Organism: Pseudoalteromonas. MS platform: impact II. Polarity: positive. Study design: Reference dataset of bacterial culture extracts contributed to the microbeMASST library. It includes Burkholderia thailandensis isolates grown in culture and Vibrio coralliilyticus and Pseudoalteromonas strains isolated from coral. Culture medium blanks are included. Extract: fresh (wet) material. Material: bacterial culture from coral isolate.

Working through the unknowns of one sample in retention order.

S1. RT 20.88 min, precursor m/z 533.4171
305.208:30[C17H30NaO3+] 306.210:5 319.226:4 533.417:100[precursor]
Which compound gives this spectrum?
Ion C31H58NaO5+, likely [M+Na]+ of C31H58O5; structure open.

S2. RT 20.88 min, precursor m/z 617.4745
321.204:2 335.219:27[C18H32NaO4+] 336.223:4 337.235:3[C18H34NaO4+] 349.235:8[C19H34NaO4+] 350.237:2 540.002:1 617.474:100[precursor]
Annotation?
Best ion formula, uncertain: C36H66NaO6+.

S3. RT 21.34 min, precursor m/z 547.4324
123.116:1 305.209:39[C17H30NaO3+] 306.211:7 319.226:4 547.432:100[precursor]
What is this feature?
Best ion formula, uncertain: C32H60NaO5+.
